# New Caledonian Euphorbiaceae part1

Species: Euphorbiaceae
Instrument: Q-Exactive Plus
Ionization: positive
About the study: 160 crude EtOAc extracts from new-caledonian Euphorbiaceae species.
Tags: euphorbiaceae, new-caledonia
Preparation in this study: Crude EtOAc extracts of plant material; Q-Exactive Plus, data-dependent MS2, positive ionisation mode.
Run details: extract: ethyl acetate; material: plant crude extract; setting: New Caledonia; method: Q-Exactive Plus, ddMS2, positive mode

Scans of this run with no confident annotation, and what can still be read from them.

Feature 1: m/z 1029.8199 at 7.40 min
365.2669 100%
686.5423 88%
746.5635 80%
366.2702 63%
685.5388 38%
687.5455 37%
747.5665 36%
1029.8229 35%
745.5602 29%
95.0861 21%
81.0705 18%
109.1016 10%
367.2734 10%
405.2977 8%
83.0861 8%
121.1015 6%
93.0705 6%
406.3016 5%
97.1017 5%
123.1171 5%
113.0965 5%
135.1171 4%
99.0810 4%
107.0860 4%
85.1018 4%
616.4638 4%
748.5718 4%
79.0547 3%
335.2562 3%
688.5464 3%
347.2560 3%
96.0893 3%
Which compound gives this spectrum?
Small ions: 109.1016 C8H13+, 95.0861 C7H11+, 93.0705 C7H9+, 83.0861 C6H11+, 81.0705 C6H9+.

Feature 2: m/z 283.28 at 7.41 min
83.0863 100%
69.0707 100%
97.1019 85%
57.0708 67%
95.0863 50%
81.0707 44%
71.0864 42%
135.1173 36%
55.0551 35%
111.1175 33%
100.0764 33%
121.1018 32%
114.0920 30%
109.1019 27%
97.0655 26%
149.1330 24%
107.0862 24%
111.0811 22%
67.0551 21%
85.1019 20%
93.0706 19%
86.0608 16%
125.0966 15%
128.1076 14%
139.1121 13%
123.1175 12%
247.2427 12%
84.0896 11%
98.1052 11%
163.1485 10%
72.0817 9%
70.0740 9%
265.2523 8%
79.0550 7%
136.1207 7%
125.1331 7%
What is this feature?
Small ions: 83.0863 C6H11+, 81.0707 C6H9+, 79.0550 C6H7+, 72.0817 C4H10N+, 71.0864 C5H11+, 69.0707 C5H9+, 67.0551 C5H7+, 57.0708 C4H9+, 55.0551 C4H7+.

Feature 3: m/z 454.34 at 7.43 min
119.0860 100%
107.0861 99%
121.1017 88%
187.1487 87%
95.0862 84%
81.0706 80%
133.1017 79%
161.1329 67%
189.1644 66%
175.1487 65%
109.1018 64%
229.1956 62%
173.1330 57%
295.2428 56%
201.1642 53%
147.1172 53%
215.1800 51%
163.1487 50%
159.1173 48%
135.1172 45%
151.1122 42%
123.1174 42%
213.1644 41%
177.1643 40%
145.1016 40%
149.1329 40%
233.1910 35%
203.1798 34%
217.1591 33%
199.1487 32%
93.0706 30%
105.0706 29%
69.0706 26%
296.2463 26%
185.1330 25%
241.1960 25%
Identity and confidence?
Tentative composition C30H45O3+. The selected precursor is its M+1 isotope peak. Confidence 0.87.

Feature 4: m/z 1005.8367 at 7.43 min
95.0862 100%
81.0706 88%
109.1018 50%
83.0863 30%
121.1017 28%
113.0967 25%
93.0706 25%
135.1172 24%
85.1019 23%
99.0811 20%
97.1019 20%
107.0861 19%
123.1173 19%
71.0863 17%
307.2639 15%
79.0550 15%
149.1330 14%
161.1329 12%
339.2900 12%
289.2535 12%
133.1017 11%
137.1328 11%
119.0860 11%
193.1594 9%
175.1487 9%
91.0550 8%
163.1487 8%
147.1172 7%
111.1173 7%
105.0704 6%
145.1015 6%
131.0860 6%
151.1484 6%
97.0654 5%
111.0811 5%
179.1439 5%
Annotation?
Small ions: 163.1487 C12H19+, 161.1329 C12H17+, 151.1484 C11H19+, 149.1330 C11H17+, 137.1328 C10H17+, 131.0860 C10H11+, 119.0860 C9H11+, 113.0967 C7H13O+, 111.1173 C8H15+, 109.1018 C8H13+, 107.0861 C8H11+, 105.0704 C8H9+, 99.0811 C6H11O+, 97.1019 C7H13+, 97.0654 C6H9O+, 95.0862 C7H11+, 93.0706 C7H9+, 91.0550 C7H7+, 85.1019 C6H13+, 83.0863 C6H11+, 81.0706 C6H9+, 79.0550 C6H7+, 71.0863 C5H11+.

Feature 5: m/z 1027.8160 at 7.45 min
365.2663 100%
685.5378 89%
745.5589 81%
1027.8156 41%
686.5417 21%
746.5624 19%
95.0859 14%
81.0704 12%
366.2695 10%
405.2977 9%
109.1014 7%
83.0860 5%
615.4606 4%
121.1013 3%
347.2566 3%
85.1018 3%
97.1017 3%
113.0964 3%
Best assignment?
Small ions: 109.1014 C8H13+, 95.0859 C7H11+, 81.0704 C6H9+.

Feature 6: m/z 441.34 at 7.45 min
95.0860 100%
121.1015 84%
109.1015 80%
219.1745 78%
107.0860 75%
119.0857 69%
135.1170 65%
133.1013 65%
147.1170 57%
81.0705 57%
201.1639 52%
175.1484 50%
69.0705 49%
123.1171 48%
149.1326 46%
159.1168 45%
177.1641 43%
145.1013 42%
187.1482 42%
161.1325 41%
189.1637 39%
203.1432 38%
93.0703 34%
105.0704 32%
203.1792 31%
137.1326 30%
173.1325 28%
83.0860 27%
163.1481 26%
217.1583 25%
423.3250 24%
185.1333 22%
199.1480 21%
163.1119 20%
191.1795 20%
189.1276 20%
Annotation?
Small ions: 173.1325 C13H17+, 163.1481 C12H19+, 161.1325 C12H17+, 149.1326 C11H17+, 137.1326 C10H17+, 119.0857 C9H11+, 109.1015 C8H13+, 107.0860 C8H11+, 105.0704 C8H9+, 95.0860 C7H11+, 93.0703 C7H9+, 83.0860 C6H11+, 81.0705 C6H9+, 69.0705 C5H9+.

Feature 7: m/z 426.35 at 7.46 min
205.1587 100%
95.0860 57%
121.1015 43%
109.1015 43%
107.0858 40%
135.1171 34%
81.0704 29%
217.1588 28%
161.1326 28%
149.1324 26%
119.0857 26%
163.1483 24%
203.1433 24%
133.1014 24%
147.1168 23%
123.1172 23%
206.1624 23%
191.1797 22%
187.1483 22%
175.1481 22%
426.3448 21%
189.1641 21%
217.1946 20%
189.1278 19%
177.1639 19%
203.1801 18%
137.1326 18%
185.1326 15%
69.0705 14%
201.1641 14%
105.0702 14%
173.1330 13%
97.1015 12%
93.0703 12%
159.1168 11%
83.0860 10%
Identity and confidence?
Small ions: 173.1330 C13H17+, 163.1483 C12H19+, 161.1326 C12H17+, 149.1324 C11H17+, 137.1326 C10H17+, 119.0857 C9H11+, 109.1015 C8H13+, 107.0858 C8H11+, 105.0702 C8H9+, 97.1015 C7H13+, 95.0860 C7H11+, 93.0703 C7H9+, 83.0860 C6H11+, 81.0704 C6H9+, 69.0705 C5H9+.

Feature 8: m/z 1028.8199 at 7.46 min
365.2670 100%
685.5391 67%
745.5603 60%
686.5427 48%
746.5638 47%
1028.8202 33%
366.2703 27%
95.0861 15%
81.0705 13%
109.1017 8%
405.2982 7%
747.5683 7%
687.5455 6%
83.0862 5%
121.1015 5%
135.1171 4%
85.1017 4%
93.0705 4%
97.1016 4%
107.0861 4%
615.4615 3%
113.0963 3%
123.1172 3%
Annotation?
Small ions: 109.1017 C8H13+, 95.0861 C7H11+, 83.0862 C6H11+, 81.0705 C6H9+.

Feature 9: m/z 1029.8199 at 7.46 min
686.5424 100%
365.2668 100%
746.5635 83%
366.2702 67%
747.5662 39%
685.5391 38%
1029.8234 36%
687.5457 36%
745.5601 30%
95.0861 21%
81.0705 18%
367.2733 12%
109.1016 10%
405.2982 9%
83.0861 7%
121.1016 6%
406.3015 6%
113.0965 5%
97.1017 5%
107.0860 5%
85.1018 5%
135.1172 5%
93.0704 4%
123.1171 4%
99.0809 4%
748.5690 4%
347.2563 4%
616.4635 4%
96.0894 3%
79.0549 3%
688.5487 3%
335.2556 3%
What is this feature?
Small ions: 113.0965 C7H13O+, 109.1016 C8H13+, 97.1017 C7H13+, 95.0861 C7H11+, 83.0861 C6H11+, 81.0705 C6H9+.

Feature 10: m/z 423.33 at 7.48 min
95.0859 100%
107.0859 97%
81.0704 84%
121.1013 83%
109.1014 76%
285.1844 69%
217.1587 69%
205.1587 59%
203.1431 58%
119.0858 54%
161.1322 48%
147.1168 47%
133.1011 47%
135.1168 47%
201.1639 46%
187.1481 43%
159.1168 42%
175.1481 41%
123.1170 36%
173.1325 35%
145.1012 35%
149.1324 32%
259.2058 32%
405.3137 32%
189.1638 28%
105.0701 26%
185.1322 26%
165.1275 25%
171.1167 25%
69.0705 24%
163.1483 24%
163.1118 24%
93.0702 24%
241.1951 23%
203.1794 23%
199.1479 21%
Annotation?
Small ions: 173.1325 C13H17+, 171.1167 C13H15+, 163.1483 C12H19+, 161.1322 C12H17+, 149.1324 C11H17+, 119.0858 C9H11+, 109.1014 C8H13+, 107.0859 C8H11+, 105.0701 C8H9+, 95.0859 C7H11+, 93.0702 C7H9+, 81.0704 C6H9+, 69.0705 C5H9+.

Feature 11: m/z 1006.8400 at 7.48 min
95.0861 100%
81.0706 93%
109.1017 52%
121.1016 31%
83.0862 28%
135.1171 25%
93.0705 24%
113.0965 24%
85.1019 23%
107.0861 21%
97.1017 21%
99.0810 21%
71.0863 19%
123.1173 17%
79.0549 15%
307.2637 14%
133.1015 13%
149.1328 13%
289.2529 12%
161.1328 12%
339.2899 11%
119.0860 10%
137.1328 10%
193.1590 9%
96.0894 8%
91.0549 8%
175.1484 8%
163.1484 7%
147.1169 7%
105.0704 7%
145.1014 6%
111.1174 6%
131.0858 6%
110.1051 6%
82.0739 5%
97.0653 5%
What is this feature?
Small ions: 163.1484 C12H19+, 161.1328 C12H17+, 149.1328 C11H17+, 137.1328 C10H17+, 131.0858 C10H11+, 119.0860 C9H11+, 113.0965 C7H13O+, 111.1174 C8H15+, 109.1017 C8H13+, 107.0861 C8H11+, 105.0704 C8H9+, 99.0810 C6H11O+, 97.1017 C7H13+, 97.0653 C6H9O+, 95.0861 C7H11+, 93.0705 C7H9+, 91.0549 C7H7+, 85.1019 C6H13+, 83.0862 C6H11+, 81.0706 C6H9+, 79.0549 C6H7+, 71.0863 C5H11+.

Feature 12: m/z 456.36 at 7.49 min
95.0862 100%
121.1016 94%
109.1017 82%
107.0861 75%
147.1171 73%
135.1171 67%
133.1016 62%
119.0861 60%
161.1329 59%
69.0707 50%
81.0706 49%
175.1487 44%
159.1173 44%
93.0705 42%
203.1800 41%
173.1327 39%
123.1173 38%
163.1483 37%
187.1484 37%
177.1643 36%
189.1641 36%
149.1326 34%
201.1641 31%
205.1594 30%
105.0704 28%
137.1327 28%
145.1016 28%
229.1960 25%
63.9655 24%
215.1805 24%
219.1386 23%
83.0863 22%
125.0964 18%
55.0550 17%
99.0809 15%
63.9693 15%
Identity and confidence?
Small ions: 173.1327 C13H17+, 163.1483 C12H19+, 161.1329 C12H17+, 149.1326 C11H17+, 137.1327 C10H17+, 119.0861 C9H11+, 109.1017 C8H13+, 107.0861 C8H11+, 105.0704 C8H9+, 99.0809 C6H11O+, 95.0862 C7H11+, 93.0705 C7H9+, 83.0863 C6H11+, 81.0706 C6H9+, 69.0707 C5H9+, 55.0550 C4H7+.

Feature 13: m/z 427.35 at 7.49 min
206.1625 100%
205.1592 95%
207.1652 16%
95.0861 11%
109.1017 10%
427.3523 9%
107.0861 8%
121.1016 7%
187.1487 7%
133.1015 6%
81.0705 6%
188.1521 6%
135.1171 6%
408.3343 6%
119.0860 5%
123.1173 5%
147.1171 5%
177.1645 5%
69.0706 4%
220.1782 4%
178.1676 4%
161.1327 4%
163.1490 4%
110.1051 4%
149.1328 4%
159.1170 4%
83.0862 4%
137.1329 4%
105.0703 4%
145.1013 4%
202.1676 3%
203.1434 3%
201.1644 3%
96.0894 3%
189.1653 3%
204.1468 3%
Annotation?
Small ions: 119.0860 C9H11+, 109.1017 C8H13+, 107.0861 C8H11+, 95.0861 C7H11+, 81.0705 C6H9+.

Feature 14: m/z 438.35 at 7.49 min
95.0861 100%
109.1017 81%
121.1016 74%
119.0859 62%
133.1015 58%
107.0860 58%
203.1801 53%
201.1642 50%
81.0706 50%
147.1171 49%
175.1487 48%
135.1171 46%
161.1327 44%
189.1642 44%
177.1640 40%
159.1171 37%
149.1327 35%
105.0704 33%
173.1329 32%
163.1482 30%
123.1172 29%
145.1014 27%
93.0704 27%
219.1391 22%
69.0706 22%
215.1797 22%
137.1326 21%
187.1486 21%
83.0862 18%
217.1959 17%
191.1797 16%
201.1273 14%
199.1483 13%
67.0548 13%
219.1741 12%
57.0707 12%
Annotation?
Small ions: 173.1329 C13H17+, 163.1482 C12H19+, 161.1327 C12H17+, 149.1327 C11H17+, 137.1326 C10H17+, 119.0859 C9H11+, 109.1017 C8H13+, 107.0860 C8H11+, 105.0704 C8H9+, 95.0861 C7H11+, 93.0704 C7H9+, 83.0862 C6H11+, 81.0706 C6H9+, 69.0706 C5H9+, 67.0548 C5H7+, 57.0707 C4H9+.

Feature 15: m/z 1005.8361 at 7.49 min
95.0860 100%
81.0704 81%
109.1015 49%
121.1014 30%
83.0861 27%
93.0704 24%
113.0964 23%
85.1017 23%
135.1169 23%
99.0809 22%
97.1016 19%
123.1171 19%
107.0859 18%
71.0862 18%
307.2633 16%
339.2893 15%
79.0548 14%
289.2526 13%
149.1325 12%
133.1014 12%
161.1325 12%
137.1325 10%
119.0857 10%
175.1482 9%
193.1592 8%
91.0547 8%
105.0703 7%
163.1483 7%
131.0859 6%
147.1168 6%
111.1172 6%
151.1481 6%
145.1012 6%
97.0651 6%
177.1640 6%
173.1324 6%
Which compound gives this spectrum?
Small ions: 173.1324 C13H17+, 163.1483 C12H19+, 161.1325 C12H17+, 151.1481 C11H19+, 149.1325 C11H17+, 137.1325 C10H17+, 131.0859 C10H11+, 119.0857 C9H11+, 111.1172 C8H15+, 109.1015 C8H13+, 107.0859 C8H11+, 105.0703 C8H9+, 99.0809 C6H11O+, 97.1016 C7H13+, 97.0651 C6H9O+, 95.0860 C7H11+, 93.0704 C7H9+, 91.0547 C7H7+, 85.1017 C6H13+, 83.0861 C6H11+, 81.0704 C6H9+, 79.0548 C6H7+, 71.0862 C5H11+.

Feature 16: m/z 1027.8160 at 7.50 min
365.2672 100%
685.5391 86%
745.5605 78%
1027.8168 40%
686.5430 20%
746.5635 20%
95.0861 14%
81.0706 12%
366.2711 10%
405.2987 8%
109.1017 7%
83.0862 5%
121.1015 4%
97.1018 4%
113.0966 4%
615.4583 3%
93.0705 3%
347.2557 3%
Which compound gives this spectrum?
Small ions: 109.1017 C8H13+, 95.0861 C7H11+, 83.0862 C6H11+, 81.0706 C6H9+.
